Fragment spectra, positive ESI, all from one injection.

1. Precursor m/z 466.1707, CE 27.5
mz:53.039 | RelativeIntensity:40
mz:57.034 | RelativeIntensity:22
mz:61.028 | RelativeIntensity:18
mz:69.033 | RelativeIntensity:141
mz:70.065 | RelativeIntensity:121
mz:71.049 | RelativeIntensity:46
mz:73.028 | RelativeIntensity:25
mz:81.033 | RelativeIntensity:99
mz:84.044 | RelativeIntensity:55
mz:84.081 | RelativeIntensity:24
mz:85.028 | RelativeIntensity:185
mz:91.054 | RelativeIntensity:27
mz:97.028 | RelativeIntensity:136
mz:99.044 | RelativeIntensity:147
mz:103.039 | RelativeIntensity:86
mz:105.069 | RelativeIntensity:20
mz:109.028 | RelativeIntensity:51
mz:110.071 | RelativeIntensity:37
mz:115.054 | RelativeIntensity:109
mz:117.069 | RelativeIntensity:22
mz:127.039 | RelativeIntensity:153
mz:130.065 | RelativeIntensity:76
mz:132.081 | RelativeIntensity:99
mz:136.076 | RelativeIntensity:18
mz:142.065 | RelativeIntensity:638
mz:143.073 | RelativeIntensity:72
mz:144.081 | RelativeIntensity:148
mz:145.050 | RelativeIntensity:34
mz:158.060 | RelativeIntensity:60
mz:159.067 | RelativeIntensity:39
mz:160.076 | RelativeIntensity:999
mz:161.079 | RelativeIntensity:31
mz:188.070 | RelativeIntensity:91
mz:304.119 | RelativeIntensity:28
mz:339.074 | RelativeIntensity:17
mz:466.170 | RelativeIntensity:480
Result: Losses from the precursor: C12H20O10 to 142.065. Ion formula probably C22H28NO10+.

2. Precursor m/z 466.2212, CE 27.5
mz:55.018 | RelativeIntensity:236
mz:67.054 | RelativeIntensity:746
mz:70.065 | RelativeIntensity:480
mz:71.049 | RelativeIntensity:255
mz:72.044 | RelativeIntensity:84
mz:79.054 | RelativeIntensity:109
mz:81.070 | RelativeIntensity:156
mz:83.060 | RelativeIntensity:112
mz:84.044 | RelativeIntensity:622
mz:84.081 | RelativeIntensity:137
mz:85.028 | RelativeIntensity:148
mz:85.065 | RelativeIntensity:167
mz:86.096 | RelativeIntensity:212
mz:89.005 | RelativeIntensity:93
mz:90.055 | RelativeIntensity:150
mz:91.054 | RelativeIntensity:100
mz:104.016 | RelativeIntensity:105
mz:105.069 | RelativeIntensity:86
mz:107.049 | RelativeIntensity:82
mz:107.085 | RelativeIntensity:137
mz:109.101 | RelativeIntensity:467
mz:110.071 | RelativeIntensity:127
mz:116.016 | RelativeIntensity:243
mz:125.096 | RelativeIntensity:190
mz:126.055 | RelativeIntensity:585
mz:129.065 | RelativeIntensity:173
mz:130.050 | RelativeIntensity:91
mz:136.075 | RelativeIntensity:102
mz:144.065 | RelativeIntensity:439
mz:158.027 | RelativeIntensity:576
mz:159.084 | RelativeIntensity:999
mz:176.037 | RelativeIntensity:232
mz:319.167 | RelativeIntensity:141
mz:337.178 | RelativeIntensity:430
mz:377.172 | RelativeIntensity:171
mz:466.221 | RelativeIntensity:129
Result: Losses from the precursor: C5H7NO3 to 337.178. By mass alone: 144.065 C6H10NO3+, 126.055 C6H8NO2+, 109.101 C8H13+, 84.044 C4H6NO+, 71.049 C4H7O+, 70.065 C4H8N+, 67.054 C5H7+, 55.018 C3H3O+. Formula candidates: C19H36N3O8S+ (100% of fragment height).

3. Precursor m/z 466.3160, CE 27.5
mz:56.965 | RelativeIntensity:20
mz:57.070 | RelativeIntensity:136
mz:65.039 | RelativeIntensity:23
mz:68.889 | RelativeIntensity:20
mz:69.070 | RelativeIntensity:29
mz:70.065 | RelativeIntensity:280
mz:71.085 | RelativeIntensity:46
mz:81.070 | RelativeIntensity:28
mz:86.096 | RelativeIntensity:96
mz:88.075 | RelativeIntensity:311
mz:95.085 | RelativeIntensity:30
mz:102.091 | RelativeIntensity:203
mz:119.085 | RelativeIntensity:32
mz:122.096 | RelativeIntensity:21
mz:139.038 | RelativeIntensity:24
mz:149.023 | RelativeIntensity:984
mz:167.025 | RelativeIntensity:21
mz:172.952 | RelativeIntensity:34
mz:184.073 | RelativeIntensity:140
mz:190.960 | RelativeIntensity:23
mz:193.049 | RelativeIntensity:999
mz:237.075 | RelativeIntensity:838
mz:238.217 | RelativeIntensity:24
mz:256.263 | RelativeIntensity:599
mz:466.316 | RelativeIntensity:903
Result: By mass alone: 102.091 C5H12NO+, 88.075 C4H10NO+, 86.096 C5H12N+, 70.065 C4H8N+, 57.070 C4H9+. Formula candidates: C26H44NO6+ (96% of fragment height).

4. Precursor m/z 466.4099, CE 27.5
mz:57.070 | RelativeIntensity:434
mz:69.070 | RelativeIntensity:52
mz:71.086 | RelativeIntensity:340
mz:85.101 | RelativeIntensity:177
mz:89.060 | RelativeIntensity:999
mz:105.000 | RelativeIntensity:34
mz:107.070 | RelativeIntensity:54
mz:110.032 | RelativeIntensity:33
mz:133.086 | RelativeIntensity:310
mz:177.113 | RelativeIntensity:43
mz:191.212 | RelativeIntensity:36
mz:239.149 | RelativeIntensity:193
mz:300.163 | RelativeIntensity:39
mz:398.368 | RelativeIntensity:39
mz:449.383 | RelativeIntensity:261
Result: Losses from the precursor: NH3 to 449.383. [M+NH4]+ of C25H52O6; a weak lead is CCCCCCCCCCCCCCCOCCOCCOCCOCCOCCO or something close to it.
Candidates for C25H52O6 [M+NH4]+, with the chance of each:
CCCCCCCCCCCCCCCOCCOCCOCCOCCOCCO, p=0.57
none of these, p=0.43

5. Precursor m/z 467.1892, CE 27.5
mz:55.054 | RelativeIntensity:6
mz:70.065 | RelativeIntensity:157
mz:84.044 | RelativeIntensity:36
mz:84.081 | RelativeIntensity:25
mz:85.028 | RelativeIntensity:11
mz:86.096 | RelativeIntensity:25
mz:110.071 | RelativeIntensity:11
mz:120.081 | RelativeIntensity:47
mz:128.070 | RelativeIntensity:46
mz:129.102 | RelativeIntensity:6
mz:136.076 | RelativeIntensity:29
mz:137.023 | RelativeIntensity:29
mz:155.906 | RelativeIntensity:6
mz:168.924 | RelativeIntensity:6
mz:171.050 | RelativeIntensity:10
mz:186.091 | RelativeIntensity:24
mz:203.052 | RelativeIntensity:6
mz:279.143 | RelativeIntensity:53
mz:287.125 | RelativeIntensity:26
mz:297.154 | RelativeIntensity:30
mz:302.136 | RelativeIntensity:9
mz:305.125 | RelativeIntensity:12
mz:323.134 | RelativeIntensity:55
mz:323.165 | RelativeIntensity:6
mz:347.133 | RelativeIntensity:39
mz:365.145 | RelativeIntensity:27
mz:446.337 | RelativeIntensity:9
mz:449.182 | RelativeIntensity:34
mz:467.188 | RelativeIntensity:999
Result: Losses from the precursor: C6H12O6 to 287.125. By mass alone: 136.076 C8H10NO+, 128.070 C6H10NO2+, 120.081 C8H10N+, 86.096 C5H12N+, 85.028 C4H5O2+, 84.081 C5H10N+, 84.044 C4H6NO+, 70.065 C4H8N+. Formula candidates: C19H27N6O8+ (95% of fragment height).

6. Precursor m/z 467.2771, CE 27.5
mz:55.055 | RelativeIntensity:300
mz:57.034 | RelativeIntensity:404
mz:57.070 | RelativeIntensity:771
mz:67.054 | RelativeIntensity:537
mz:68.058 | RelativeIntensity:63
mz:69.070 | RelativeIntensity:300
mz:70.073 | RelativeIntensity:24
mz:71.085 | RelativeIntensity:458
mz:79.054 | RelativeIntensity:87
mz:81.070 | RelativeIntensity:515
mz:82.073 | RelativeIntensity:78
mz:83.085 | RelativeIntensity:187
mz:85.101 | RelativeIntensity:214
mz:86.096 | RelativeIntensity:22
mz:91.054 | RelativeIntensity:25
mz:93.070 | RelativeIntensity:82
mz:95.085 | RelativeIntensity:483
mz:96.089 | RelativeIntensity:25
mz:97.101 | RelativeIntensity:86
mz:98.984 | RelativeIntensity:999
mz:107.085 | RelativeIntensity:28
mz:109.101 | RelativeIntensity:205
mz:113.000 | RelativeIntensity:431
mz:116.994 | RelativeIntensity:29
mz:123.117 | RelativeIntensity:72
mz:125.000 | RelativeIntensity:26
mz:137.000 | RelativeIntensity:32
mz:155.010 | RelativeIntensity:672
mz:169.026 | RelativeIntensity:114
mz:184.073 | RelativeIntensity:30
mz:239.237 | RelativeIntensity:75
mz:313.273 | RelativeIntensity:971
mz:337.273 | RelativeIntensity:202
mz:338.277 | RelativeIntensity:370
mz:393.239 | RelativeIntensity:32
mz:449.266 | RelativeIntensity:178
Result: Losses from the precursor: H2O to 449.266. Ion formula probably C22H44O8P+.

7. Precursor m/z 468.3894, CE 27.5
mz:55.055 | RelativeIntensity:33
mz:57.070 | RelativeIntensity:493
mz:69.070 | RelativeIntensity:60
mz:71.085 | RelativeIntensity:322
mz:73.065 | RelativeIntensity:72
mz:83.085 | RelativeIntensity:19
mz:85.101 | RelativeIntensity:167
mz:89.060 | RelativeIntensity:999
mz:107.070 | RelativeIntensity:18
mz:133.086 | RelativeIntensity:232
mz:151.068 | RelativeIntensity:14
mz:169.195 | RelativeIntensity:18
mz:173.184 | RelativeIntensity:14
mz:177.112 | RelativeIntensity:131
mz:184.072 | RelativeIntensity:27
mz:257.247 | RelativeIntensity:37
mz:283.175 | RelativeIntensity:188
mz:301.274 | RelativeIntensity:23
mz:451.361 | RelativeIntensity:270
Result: Losses from the precursor: NH3 to 451.361. [M+NH4]+ of C24H50O7; a weak lead is Hexaethylene glycol monododecyl ether, CCCCCCCCCCCCOCCOCCOCCOCCOCCOCCO or something close to it. Class: Organooxygen compounds.
Candidates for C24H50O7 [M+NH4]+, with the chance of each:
Hexaethylene glycol monododecyl ether, CCCCCCCCCCCCOCCOCCOCCOCCOCCOCCO, p=0.56
none of these, p=0.44

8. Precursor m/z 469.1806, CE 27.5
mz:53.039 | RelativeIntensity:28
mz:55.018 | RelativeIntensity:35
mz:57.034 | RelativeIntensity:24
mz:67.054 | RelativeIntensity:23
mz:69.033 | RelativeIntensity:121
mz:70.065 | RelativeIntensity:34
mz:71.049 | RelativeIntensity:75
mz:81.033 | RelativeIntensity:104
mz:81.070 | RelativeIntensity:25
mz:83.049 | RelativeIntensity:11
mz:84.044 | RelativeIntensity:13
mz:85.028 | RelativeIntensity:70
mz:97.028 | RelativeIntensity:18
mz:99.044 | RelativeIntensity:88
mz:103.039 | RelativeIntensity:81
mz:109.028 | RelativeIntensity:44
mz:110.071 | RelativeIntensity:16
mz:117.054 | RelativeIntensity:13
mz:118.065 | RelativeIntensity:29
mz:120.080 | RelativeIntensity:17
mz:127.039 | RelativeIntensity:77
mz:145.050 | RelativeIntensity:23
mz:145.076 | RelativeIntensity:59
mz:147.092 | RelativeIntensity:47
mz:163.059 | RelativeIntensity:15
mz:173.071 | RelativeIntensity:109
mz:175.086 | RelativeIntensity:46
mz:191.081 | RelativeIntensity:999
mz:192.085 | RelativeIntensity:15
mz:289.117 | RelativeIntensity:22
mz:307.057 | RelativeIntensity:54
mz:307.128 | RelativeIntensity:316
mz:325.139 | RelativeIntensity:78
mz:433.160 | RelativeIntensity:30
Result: Losses from the precursor: C6H10O5 to 307.128. By mass alone: 145.076 C9H9N2+, 127.039 C6H7O3+, 103.039 C4H7O3+, 99.044 C5H7O2+, 85.028 C4H5O2+, 81.033 C5H5O+, 71.049 C4H7O+, 69.033 C4H5O+. Formula candidates: C21H29N2O10+ (100% of fragment height).

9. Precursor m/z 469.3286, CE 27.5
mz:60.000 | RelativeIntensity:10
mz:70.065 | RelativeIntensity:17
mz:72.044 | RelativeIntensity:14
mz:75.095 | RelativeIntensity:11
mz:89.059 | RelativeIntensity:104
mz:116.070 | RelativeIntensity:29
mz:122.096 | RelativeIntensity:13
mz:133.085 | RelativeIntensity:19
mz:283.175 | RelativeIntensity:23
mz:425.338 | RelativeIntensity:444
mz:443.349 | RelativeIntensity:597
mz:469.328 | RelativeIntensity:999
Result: Losses from the precursor: CO2 to 425.338. Ion formula probably C28H46NaO4+. This spectrum alone may not be enough to confirm it.

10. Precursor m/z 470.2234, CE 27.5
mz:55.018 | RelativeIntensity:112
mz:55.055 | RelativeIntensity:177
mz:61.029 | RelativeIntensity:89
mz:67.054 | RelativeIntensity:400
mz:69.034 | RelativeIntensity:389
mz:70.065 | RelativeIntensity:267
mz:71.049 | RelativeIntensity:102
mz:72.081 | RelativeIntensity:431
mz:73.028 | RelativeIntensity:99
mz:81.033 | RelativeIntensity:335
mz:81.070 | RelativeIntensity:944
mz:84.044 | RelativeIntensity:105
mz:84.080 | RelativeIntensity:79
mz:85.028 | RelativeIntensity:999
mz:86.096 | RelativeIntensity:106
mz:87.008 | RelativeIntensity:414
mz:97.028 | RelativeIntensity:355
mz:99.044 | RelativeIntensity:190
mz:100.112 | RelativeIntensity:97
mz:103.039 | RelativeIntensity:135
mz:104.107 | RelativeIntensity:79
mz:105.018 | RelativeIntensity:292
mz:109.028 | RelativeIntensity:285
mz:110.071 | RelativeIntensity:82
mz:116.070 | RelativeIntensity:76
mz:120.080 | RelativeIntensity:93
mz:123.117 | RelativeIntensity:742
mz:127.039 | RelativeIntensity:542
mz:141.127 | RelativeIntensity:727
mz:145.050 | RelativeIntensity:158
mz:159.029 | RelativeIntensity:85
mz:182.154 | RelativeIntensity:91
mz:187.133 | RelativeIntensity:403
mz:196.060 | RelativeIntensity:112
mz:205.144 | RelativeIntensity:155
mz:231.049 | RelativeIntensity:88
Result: Ion formula probably C19H36NO12+.

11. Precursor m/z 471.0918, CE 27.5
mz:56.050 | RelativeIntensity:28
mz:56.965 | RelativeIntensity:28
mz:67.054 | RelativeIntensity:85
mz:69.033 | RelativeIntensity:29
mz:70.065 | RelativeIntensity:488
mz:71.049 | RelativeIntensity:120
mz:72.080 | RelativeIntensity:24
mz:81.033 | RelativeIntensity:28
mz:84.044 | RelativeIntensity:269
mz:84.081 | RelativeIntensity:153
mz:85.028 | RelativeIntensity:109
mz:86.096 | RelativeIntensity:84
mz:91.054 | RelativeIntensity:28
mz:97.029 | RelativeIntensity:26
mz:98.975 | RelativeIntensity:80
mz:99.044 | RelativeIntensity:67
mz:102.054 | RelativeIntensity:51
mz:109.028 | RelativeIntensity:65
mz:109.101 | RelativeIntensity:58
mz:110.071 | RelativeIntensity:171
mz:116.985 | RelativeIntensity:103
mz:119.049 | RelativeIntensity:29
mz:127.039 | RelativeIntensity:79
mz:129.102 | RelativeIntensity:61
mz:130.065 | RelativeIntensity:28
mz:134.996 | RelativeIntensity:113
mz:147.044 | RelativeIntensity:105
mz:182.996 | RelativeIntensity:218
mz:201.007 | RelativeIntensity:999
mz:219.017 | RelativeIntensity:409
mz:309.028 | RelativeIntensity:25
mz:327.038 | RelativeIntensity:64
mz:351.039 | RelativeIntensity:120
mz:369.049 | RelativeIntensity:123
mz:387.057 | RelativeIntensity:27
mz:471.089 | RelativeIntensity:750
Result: By mass alone: 110.071 C5H8N3+, 86.096 C5H12N+, 85.028 C4H5O2+, 84.081 C5H10N+, 84.044 C4H6NO+, 71.049 C4H7O+, 70.065 C4H8N+, 67.054 C5H7+.

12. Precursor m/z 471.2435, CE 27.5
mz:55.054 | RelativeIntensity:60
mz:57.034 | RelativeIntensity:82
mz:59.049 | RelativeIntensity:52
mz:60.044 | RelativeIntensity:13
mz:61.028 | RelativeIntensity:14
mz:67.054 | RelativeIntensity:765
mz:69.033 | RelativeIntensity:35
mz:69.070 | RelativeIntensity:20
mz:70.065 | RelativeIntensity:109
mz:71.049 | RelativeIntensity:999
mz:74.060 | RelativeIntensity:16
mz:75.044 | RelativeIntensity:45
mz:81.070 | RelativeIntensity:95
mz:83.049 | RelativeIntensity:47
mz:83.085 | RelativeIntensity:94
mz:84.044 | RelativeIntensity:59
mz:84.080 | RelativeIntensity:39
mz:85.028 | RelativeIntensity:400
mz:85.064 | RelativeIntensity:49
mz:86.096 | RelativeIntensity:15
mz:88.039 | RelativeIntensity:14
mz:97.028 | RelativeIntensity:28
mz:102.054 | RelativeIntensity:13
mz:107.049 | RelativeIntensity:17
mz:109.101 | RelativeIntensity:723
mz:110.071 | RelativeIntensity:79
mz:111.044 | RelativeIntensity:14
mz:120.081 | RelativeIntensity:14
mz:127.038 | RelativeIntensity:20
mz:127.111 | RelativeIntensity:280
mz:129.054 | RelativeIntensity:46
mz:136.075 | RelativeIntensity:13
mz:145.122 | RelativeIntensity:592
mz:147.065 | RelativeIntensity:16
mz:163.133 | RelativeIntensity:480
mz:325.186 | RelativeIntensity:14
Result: By mass alone: 163.133 C8H19O3+, 145.122 C8H17O2+, 127.111 C8H15O+, 109.101 C8H13+, 85.028 C4H5O2+, 71.049 C4H7O+, 70.065 C4H8N+, 67.054 C5H7+.

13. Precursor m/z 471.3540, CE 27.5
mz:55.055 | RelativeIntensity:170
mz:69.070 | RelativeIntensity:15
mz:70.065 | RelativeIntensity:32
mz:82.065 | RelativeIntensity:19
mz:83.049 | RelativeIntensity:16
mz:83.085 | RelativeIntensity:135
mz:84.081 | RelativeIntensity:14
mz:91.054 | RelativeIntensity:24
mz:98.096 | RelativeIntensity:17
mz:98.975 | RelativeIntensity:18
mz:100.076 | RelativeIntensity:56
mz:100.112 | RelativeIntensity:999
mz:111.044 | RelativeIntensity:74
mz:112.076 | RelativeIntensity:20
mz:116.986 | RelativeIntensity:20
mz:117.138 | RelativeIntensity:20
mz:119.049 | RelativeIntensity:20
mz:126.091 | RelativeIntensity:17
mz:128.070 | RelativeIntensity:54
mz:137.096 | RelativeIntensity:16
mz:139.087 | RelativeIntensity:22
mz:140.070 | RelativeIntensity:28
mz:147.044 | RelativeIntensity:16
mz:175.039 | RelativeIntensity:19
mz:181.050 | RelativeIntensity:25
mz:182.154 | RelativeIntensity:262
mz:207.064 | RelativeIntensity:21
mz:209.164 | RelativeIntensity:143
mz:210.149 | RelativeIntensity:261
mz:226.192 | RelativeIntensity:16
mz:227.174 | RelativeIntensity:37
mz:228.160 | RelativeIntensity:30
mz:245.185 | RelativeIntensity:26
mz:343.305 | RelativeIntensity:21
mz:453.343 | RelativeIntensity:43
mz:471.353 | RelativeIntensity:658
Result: [M+H]+ of C24H46N4O5; best candidate, uncertain: NCCCCCCNC(=O)CCCCC(=O)NCCCCCCNC(=O)CCCCC(=O)O.
Candidates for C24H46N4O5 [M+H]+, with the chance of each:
NCCCCCCNC(=O)CCCCC(=O)NCCCCCCNC(=O)CCCCC(=O)O, p=0.63
none of these, p=0.37

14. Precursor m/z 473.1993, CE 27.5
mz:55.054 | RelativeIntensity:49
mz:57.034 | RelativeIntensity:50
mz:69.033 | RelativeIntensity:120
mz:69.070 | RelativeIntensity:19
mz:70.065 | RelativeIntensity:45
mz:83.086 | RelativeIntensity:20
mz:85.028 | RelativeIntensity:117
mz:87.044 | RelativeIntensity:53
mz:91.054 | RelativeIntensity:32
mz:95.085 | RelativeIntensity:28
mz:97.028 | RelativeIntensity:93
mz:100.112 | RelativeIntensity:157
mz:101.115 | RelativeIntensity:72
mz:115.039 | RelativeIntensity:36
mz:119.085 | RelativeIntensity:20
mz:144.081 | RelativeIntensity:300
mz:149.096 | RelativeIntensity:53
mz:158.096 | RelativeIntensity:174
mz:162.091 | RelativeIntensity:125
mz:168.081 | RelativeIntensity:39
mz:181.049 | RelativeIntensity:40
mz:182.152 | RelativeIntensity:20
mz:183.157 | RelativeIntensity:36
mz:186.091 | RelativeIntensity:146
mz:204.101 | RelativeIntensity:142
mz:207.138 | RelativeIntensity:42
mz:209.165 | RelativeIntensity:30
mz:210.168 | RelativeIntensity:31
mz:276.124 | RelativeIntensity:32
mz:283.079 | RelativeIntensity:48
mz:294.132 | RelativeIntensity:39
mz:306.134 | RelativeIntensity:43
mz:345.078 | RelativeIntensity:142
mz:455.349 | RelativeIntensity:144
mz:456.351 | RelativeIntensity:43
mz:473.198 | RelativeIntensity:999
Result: By mass alone: 158.096 C11H12N+, 149.096 C10H13O+, 144.081 C10H10N+, 100.112 C6H14N+, 97.028 C5H5O2+, 87.044 C4H7O2+, 85.028 C4H5O2+, 69.033 C4H5O+. Formula candidates: C29H30ClN2O2+ (79% of fragment height).

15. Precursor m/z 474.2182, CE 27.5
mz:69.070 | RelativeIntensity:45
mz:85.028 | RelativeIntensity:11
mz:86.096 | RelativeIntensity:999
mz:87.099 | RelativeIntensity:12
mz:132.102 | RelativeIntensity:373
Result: By mass alone: 132.102 C6H14NO2+, 86.096 C5H12N+. Formula candidates: C18H36NO13+ (95% of fragment height).

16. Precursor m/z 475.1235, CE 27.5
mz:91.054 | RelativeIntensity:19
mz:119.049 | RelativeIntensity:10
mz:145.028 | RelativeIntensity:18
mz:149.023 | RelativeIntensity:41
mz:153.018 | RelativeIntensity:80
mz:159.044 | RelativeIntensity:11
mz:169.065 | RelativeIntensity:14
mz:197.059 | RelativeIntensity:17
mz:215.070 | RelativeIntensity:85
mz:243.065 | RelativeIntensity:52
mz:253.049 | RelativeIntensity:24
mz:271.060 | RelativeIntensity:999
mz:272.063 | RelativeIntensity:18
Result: [M+H]+ of C23H22O11; probably Apigenin 7-O-(6''-O-acetylglucoside), CC(=O)OCC1OC(Oc2cc(O)c3c(=O)cc(-c4ccc(O)cc4)oc3c2)C(O)C(O)C1O or a near isomer. Class: Flavonoids.

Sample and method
Organism listed for the study: Glycine max
Acquired on: Q Exactive
Title: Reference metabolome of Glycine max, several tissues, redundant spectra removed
